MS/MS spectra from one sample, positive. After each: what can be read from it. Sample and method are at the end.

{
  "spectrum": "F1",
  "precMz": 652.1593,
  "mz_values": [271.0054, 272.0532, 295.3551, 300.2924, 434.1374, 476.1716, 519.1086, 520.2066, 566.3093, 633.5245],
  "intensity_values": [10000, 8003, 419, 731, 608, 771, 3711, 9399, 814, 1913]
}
Best ion formula, uncertain: C29H31O17+. The selected precursor is its M+1 isotope peak. RT 89.8 min. CE 35.

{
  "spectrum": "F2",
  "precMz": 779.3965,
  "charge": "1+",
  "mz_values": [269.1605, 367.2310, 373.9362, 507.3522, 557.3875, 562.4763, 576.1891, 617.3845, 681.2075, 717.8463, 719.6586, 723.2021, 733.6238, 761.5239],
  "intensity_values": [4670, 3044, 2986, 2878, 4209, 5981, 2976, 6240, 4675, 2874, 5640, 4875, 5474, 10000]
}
Best ion formula, uncertain: C42H60NaO12+. Some main peaks are unassigned, so the spectrum may be mixed. RT 90.1 min. CE 35.

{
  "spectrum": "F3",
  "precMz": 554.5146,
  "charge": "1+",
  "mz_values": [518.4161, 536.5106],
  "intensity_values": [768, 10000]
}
Best ion formula, uncertain: C34H68NO4+. RT 90.8 min. CE 35.

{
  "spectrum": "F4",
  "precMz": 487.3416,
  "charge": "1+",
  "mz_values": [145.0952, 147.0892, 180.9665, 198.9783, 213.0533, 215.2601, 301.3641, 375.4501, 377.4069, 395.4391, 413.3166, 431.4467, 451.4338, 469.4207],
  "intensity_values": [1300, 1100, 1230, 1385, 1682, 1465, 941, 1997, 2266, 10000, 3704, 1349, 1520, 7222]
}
Best ion formula, uncertain: C30H47O5+. Some main peaks are unassigned, so the spectrum may be mixed. RT 92.5 min. CE 35.

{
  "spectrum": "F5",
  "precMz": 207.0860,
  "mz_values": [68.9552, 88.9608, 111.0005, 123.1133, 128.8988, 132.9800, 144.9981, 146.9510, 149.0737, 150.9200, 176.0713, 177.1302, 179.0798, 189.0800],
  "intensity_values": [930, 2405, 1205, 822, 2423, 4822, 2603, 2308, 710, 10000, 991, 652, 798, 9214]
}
Composition C8H15O6+; not identified further. This scan alone may not settle the call. Some main peaks are unassigned, so the spectrum may be mixed. The spectrum may be mixed. RT 92.9 min. CE 35.

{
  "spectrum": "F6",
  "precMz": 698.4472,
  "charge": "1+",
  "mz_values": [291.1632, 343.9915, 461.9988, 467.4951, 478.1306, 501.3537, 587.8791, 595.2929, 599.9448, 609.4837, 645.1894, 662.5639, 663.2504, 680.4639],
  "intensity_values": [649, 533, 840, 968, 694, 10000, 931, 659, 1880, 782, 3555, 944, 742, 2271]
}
Best ion formula, uncertain: C37H64NO11+. RT 93.3 min. CE 35.

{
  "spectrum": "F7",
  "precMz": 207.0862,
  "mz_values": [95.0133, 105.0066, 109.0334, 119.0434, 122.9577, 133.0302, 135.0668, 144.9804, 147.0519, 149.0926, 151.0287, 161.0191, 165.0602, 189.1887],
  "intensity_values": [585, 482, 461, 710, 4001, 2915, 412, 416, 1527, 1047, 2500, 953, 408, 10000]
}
No confident formula. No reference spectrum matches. The spectrum may be mixed. RT 93.5 min. CE 35.

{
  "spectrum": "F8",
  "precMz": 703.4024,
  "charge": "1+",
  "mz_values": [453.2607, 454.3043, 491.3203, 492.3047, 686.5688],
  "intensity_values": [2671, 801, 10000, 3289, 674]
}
Ranked ion formulas (unconfirmed): C37H60NaO11+ 0.63. If right, neutral C37H60O11, [M+Na]+. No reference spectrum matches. RT 94.7 min. CE 35.

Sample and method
Listed for the study as a whole: Petroselinum crispum, blank sample
Instrument: LTQ-FT (Thermo Fisher Scientific)
Sample: tissue: shoot; cultivar: Paramount; treatment: greenhouse grown, 34S labeled; organism: Petroselinum crispum
Title: LC-MS analysis of parsley
Repository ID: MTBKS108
